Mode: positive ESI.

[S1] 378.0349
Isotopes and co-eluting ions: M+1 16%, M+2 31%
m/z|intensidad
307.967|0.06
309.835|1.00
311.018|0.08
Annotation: Likely inorganic or metal-containing ion. This scan alone may not settle the call. Retention time: 2143 s. Energy setting: 35.

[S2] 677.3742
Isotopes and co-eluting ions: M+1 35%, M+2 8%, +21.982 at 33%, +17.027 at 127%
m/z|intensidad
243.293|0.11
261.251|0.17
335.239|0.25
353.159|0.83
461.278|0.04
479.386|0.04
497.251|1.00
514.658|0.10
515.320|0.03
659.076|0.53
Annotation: Tentative composition C33H57O14+. This scan alone may not settle the call. Some main peaks are unassigned, so the spectrum may be mixed. Retention time: 2185 s. Energy setting: 35.

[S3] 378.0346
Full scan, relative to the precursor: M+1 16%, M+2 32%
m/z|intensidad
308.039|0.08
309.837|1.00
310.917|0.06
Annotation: Likely inorganic or metal-containing ion. This scan alone may not settle the call. Retention time: 2207 s. Energy setting: 35.

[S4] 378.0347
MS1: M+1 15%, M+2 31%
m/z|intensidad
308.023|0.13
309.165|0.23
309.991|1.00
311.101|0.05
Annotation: Likely inorganic or metal-containing ion. This scan alone may not settle the call. Retention time: 2156 s. Energy setting: 35.

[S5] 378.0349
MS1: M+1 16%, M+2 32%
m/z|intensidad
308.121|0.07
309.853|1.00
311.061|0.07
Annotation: Likely inorganic or metal-containing ion. This scan alone may not settle the call. Retention time: 2187 s. Energy setting: 35.

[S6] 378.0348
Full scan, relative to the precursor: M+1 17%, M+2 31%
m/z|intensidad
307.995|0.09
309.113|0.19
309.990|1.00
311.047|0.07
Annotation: Likely inorganic or metal-containing ion. This scan alone may not settle the call. Retention time: 2200 s. Energy setting: 35.

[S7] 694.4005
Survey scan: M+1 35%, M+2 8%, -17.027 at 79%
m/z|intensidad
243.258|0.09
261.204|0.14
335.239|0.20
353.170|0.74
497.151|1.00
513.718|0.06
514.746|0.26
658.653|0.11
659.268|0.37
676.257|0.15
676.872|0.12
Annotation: Tentative composition C33H60NO14+. Another ion of the same compound would help confirm this. Some main peaks are unassigned, so the spectrum may be mixed. Retention time: 2185 s. Energy setting: 35.

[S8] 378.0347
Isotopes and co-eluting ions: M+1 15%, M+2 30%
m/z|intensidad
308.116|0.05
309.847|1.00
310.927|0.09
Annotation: Likely inorganic or metal-containing ion. This scan alone may not settle the call. Retention time: 2160 s. Energy setting: 35.

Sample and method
Listed for the study as a whole: Jatropha curcas, blank sample
Mass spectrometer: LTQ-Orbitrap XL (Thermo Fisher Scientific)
Run details: isolate: KDRI2022_SE15_JC0001; dev stage: stage 1 (female flower-buds); organism: Jatropha curcas
Project: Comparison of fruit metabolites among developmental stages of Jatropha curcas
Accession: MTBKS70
